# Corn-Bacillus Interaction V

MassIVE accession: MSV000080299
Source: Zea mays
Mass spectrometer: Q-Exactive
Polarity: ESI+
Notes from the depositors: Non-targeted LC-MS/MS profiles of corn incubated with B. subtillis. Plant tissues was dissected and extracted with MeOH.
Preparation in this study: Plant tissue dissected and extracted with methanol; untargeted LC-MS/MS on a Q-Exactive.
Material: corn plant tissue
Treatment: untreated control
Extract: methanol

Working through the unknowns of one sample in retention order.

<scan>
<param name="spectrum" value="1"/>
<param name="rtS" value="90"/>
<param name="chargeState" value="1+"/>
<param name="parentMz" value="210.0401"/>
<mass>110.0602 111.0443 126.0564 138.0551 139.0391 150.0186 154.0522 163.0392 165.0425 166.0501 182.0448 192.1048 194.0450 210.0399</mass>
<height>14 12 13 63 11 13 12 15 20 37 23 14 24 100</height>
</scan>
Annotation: Ion formula C9H8NO5+; adduct and structure open. A better scan would help confirm this. (p = 0.98).
Peaks:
- 210.0399 C9H8NO5+ precursor
- 182.0448 C8H8NO4+
- 166.0501 C8H8NO3+
- 165.0425 C8H7NO3+•
- 150.0186 C7H4NO3+
- 139.0391 C7H7O3+
- 138.0551 C7H8NO2+
- 111.0443 C6H7O2+
- 110.0602 C6H8NO+

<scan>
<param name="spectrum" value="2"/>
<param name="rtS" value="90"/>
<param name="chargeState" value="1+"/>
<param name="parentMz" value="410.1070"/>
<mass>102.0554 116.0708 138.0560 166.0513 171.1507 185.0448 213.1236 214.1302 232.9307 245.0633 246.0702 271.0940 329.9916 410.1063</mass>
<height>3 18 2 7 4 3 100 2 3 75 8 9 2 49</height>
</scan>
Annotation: Small ions: 116.0708 C5H10NO2+. Formula: undetermined. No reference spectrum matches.

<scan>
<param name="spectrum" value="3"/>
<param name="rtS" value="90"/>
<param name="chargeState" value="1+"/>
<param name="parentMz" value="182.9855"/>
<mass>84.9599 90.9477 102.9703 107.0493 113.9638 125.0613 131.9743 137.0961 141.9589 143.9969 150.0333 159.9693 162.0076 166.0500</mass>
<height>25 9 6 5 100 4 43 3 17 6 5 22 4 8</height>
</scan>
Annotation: Likely inorganic or metal-containing ion. (p = 0.80)

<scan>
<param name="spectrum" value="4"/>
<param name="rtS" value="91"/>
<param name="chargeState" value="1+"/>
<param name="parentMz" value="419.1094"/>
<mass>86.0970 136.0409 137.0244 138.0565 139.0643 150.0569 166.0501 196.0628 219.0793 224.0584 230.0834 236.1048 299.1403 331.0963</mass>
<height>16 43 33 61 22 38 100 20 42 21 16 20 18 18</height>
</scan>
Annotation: Probably not a sample metabolite as such: calcium adduct ion, CaC15H25NO10+. A better scan would help confirm this. (p = 0.64)

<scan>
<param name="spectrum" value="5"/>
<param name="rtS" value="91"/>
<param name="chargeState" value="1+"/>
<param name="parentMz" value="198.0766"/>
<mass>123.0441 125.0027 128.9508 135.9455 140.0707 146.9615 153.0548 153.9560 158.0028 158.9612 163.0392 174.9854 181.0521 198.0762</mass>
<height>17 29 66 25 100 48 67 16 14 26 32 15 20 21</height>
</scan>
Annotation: Likely formula C9H11NO4 ([M+H]+, ion C9H12NO4+). Much of the strong signal is not assigned to this ion.

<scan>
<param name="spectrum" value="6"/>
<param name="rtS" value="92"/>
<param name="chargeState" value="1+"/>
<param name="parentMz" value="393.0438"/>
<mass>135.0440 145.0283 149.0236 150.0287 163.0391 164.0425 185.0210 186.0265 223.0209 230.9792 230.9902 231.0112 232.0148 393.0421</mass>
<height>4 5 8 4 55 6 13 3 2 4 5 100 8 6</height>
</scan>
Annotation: Tentatively 2-O-Caffeoylhydroxycitric acid, O=C(O)CC(O)(C(=O)O)C(OC(=O)C=Cc1ccc(O)c(O)c1)C(=O)O (C15H14O11, [M+Na]+). (p = 0.59).
Chance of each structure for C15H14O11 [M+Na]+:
- 2-O-Caffeoylhydroxycitric acid, O=C(O)CC(O)(C(=O)O)C(OC(=O)C=Cc1ccc(O)c(O)c1)C(=O)O 0.59
- not listed 0.41
Peaks:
- 393.0421 C15H14NaO11+ precursor
- 231.0112 C6H8NaO8+
- 185.0210 C9H6NaO3+
- 163.0391 C9H7O3+
- 149.0236 C8H5O3+
- 145.0283 C9H5O2+
- 135.0440 C8H7O2+

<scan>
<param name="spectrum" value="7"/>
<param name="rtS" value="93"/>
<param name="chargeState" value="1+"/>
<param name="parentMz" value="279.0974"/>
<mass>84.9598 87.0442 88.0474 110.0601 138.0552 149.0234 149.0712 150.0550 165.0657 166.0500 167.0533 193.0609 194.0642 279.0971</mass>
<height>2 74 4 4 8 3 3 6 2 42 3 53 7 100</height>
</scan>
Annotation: Small ions: 87.0442 C4H7O2+. Tentative formulas, best first: C13H15N2O5+, score 0.48. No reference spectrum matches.

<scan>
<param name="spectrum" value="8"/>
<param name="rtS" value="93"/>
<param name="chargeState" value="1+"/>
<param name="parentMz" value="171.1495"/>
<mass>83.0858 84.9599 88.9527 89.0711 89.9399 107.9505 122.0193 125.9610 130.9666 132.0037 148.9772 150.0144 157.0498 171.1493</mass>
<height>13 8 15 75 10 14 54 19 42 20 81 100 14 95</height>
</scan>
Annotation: Best ion formula, uncertain: C9H19N2O+. May be an in-source fragment. Much of the strong signal is not assigned to this ion.

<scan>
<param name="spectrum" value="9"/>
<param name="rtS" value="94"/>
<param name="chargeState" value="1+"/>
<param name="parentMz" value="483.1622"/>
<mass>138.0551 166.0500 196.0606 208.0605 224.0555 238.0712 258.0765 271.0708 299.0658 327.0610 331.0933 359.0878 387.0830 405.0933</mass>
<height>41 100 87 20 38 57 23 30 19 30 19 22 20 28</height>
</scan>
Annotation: Formula: undetermined. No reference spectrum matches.

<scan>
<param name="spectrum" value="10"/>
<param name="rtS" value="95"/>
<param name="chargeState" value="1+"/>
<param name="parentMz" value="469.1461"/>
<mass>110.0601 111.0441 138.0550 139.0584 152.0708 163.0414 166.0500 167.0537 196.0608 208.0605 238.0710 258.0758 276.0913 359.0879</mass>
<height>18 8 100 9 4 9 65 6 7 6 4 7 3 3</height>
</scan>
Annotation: Likely metal adduct ion. (p = 0.52)

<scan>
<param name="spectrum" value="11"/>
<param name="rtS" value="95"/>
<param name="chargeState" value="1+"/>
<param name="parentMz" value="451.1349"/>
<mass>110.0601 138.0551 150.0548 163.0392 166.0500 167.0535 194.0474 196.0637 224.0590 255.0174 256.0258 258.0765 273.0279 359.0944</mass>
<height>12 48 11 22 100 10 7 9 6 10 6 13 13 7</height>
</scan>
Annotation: Best ion formula, uncertain: C20H23N2O10+. Another ion of the same compound would help confirm this. (p = 0.64).
Peaks:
- 273.0279 C13H7NO6+•
- 258.0765 C14H12NO4+
- 166.0500 C8H8NO3+
- 163.0392 C9H7O3+
- 150.0548 C8H8NO2+
- 138.0551 C7H8NO2+
- 110.0601 C6H8NO+

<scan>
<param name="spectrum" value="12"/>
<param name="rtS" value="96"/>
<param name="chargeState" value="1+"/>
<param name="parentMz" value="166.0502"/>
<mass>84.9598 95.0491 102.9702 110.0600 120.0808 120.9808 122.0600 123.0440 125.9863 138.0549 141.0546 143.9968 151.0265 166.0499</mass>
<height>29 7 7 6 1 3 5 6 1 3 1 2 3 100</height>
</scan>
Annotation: Probably not a sample metabolite as such: calcium adduct ion, CaC2H12N3O3+. (p = 0.59)

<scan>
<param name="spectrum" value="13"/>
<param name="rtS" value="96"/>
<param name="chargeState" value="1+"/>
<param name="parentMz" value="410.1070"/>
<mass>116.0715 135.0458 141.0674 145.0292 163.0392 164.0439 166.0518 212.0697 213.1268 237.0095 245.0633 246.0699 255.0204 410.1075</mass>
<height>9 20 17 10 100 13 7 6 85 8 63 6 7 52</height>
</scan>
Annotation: Small ions: 116.0715 C5H10NO2+. Tentative formulas, best first: C19H19ClF2N3O3+, score 0.43. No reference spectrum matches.

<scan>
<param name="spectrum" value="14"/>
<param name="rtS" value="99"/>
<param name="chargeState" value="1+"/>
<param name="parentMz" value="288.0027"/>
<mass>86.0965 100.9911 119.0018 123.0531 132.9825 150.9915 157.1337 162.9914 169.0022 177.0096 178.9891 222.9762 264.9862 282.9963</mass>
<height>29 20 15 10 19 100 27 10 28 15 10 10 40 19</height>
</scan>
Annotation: Probably not a sample metabolite as such: calcium adduct ion, CaC9H9N2O5Na+. (p = 0.73)

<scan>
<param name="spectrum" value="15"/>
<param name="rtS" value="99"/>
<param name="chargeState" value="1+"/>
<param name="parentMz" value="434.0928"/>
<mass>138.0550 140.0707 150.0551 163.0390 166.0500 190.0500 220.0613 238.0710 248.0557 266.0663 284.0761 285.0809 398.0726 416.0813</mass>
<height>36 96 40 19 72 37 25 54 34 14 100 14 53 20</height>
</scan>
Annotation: Best ion formula, uncertain: C16H20NO13+. Another ion of the same compound would help confirm this. (p = 0.71).
Peaks:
- 416.0813 C16H18NO12+
- 398.0726 C16H16NO11+
- 284.0761 C12H14NO7+
- 266.0663 C12H12NO6+
- 248.0557 C12H10NO5+
- 238.0710 C11H12NO5+
- 220.0613 C11H10NO4+
- 190.0500 C10H8NO3+
- 166.0500 C8H8NO3+
- 163.0390 C9H7O3+
- 150.0551 C8H8NO2+
- 140.0707 C7H10NO2+
- 138.0550 C7H8NO2+

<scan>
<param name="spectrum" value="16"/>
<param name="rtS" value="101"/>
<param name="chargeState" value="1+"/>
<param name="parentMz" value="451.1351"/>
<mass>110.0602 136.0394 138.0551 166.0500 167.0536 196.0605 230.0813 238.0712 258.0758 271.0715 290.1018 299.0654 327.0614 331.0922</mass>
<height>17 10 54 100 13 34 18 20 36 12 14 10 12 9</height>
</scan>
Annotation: Best ion formula, uncertain: C20H23N2O10+. (p = 0.59).
Peaks:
- 331.0922 C16H15N2O6+
- 299.0654 C15H11N2O5+
- 290.1018 C15H16NO5+
- 271.0715 C14H11N2O4+
- 258.0758 C14H12NO4+
- 238.0712 C11H12NO5+
- 230.0813 C13H12NO3+
- 196.0605 C9H10NO4+
- 166.0500 C8H8NO3+
- 138.0551 C7H8NO2+
- 136.0394 C7H6NO2+
- 110.0602 C6H8NO+

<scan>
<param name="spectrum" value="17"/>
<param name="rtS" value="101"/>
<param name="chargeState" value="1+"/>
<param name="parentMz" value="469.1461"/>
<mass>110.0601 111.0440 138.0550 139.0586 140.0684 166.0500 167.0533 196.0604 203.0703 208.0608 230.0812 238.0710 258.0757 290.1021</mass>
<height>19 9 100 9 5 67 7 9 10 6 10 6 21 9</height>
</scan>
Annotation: Likely metal adduct ion. (p = 0.52)

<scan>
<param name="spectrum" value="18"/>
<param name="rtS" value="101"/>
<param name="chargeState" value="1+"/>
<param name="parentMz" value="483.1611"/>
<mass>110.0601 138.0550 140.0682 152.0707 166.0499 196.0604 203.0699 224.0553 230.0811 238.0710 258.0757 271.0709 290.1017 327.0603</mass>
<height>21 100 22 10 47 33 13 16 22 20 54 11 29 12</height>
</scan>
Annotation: Best ion formula, uncertain: C21H27N2O11+. (p = 0.62).
Peaks:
- 327.0603 C13H13NO9+•
- 290.1017 C15H16NO5+
- 271.0709 C14H11N2O4+
- 258.0757 C14H12NO4+
- 238.0710 C11H12NO5+
- 230.0811 C13H12NO3+
- 224.0553 C10H10NO5+
- 203.0699 C12H11O3+
- 196.0604 C9H10NO4+
- 166.0499 C8H8NO3+
- 152.0707 C8H10NO2+
- 138.0550 C7H8NO2+
- 110.0601 C6H8NO+

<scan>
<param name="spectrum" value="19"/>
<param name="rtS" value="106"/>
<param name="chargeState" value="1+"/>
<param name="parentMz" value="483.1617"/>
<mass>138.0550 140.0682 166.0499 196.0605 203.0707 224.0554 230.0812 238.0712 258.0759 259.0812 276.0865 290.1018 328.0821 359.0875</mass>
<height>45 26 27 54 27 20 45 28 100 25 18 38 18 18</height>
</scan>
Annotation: Best ion formula, uncertain: C21H27N2O11+. (p = 0.62).
Peaks:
- 359.0875 C14H17NO10+•
- 290.1018 C15H16NO5+
- 276.0865 C14H14NO5+
- 258.0759 C14H12NO4+
- 238.0712 C11H12NO5+
- 230.0812 C13H12NO3+
- 224.0554 C10H10NO5+
- 203.0707 C12H11O3+
- 196.0605 C9H10NO4+
- 166.0499 C8H8NO3+
- 138.0550 C7H8NO2+

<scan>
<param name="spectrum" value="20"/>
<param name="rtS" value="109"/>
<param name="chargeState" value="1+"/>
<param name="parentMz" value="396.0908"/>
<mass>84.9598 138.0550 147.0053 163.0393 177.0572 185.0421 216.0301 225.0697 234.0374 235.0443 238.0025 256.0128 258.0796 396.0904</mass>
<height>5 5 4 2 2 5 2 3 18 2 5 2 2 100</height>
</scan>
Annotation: [M+Na]+ of C15H19NO10; probably DIMBOA + O-Hex, COc1ccc2c(c1)OC(OC1OC(CO)C(O)C(O)C1O)C(=O)N2O or a near isomer. (p = 0.70).
Chance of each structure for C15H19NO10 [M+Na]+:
- DIMBOA + O-Hex, COc1ccc2c(c1)OC(OC1OC(CO)C(O)C(O)C1O)C(=O)N2O 0.70
- not listed 0.30
Peaks:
- 396.0904 C15H19NNaO10+ precursor
- 234.0374 C9H9NNaO5+
- 216.0301 C11H6NO4+
- 185.0421 C6H10NaO5+
- 177.0572 C13H7N+•
- 163.0393 C9H7O3+
- 147.0053 C6H4NaO3+
- 138.0550 C7H8NO2+

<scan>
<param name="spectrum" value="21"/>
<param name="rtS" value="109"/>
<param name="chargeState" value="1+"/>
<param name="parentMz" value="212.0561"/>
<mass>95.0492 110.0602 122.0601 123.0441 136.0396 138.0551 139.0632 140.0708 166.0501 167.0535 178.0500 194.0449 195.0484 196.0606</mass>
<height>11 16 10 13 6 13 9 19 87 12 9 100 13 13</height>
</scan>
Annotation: Tentatively DIMBOA, COc1ccc2c(c1)OC(O)C(=O)N2O (C9H9NO5, [M+H]+). (p = 0.56).
Chance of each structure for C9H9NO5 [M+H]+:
- DIMBOA, COc1ccc2c(c1)OC(O)C(=O)N2O 0.56
- N-hydroxy-N-(2-hydroxy-4-methoxyphenyl)-2-oxoacetamide, COc1ccc(N(O)C(=O)C=O)c(O)c1 0.04
- not listed 0.40
Peaks:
- 194.0449 C9H8NO4+
- 166.0501 C8H8NO3+
- 140.0708 C7H10NO2+
- 138.0551 C7H8NO2+
- 136.0396 C7H6NO2+
- 123.0441 C7H7O2+
- 122.0601 C7H8NO+
- 110.0602 C6H8NO+
- 95.0492 C6H7O+

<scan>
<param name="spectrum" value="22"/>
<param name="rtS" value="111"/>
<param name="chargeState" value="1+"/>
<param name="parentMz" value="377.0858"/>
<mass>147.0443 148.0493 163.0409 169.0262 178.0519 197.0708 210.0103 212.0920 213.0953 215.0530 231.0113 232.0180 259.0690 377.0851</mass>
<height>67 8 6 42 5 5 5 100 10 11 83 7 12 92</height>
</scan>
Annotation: Best ion formula, uncertain: C16H18NaO9+. (p = 0.69).
Peaks:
- 377.0851 C16H18NaO9+ precursor
- 231.0113 C6H8NaO8+
- 215.0530 C7H12NaO6+
- 169.0262 C9H6NaO2+
- 147.0443 C9H7O2+

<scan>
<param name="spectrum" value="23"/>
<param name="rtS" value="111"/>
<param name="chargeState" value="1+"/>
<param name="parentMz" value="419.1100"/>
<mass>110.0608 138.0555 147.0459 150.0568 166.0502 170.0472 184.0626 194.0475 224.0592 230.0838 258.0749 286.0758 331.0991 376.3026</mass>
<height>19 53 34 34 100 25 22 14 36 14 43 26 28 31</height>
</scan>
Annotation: Probably not a sample metabolite as such: calcium adduct ion, CaC15H25NO10+. A better scan would help confirm this. (p = 0.59)

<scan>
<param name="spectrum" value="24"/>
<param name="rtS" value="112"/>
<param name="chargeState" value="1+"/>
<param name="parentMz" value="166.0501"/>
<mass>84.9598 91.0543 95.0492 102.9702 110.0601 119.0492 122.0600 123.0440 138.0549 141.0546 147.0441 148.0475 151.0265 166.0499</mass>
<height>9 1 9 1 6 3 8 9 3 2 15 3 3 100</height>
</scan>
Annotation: Ion formula C8H8NO3+; adduct and structure open. May be an in-source fragment. (p = 0.97).
Peaks:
- 166.0499 C8H8NO3+ precursor
- 151.0265 C7H5NO3+•
- 138.0549 C7H8NO2+
- 123.0440 C7H7O2+
- 122.0600 C7H8NO+
- 110.0601 C6H8NO+
- 95.0492 C6H7O+
- 91.0543 C7H7+

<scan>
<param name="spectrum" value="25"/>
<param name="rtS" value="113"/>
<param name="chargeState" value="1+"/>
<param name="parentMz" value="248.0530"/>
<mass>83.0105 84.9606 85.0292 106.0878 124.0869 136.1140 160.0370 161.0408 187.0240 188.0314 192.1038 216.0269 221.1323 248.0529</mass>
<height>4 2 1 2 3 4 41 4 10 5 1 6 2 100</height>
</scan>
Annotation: Best ion formula, uncertain: C10H11NNaO5+. (p = 0.65).
Peaks:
- 248.0529 C10H11NNaO5+ precursor
- 216.0269 C9H7NNaO4+
- 188.0314 C8H7NNaO3+
- 187.0240 C8H6NNaO3+•
- 160.0370 C7H7NNaO2+
- 83.0105 C2H4NaO2+

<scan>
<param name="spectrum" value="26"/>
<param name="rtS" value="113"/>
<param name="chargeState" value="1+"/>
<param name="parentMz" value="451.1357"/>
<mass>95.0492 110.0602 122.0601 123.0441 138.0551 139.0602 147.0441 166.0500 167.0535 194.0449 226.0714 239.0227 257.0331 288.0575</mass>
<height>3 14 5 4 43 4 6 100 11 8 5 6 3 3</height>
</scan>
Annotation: Best ion formula, uncertain: C20H23N2O10+. (p = 0.72).
Chance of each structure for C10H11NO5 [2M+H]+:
- HDMBOA, COc1ccc2c(c1)OC(O)C(=O)N2OC 0.30
- 4-hydroxy-2,7-dimethoxy-1,4-benzoxazin-3-one, COc1ccc2c(c1)OC(OC)C(=O)N2O 0.14
- not listed 0.56
Peaks:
- 226.0714 C10H12NO5+
- 194.0449 C9H8NO4+
- 166.0500 C8H8NO3+
- 147.0441 C9H7O2+
- 138.0551 C7H8NO2+
- 123.0441 C7H7O2+
- 122.0601 C7H8NO+
- 110.0602 C6H8NO+

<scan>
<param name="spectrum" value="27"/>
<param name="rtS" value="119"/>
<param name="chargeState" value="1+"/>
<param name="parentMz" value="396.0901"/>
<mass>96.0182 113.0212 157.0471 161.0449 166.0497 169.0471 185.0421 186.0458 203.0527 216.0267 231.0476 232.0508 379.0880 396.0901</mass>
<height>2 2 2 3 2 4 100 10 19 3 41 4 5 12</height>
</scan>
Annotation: [M+Na]+ of C15H19NO10; probably DIMBOA + O-Hex, COc1ccc2c(c1)OC(OC1OC(CO)C(O)C(O)C1O)C(=O)N2O or a near isomer. (p = 0.86).
Chance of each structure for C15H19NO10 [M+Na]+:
- DIMBOA + O-Hex, COc1ccc2c(c1)OC(OC1OC(CO)C(O)C(O)C1O)C(=O)N2O 0.86
- not listed 0.14
Peaks:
- 396.0901 C15H19NNaO10+ precursor
- 231.0476 C7H12NaO7+
- 203.0527 C6H12NaO6+
- 185.0421 C6H10NaO5+

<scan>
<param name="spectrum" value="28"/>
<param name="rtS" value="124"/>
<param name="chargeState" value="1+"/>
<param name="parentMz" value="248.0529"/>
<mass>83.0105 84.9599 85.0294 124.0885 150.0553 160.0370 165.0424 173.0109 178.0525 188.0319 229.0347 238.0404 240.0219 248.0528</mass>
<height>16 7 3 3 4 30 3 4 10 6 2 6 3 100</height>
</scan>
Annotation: Likely formula C10H11NO5 ([M+Na]+, ion C10H11NNaO5+). Another ion of the same compound would help confirm this. (p = 0.90).
Peaks:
- 248.0528 C10H11NNaO5+ precursor
- 188.0319 C8H7NNaO3+
- 160.0370 C7H7NNaO2+
- 150.0553 C8H8NO2+
- 85.0294 C4H5O2+
- 83.0105 C2H4NaO2+

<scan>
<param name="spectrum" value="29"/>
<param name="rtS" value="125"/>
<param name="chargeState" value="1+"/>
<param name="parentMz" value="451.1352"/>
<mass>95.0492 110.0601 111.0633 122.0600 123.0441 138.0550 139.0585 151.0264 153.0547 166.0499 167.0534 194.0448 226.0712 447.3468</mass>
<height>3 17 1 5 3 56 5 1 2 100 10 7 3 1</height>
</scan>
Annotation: Best ion formula, uncertain: C20H23N2O10+. (p = 0.72).
Chance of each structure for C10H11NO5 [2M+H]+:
- HDMBOA, COc1ccc2c(c1)OC(O)C(=O)N2OC 0.30
- 4-hydroxy-2,7-dimethoxy-1,4-benzoxazin-3-one, COc1ccc2c(c1)OC(OC)C(=O)N2O 0.14
- not listed 0.56
Peaks:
- 194.0448 C9H8NO4+
- 166.0499 C8H8NO3+
- 138.0550 C7H8NO2+
- 122.0600 C7H8NO+
- 110.0601 C6H8NO+
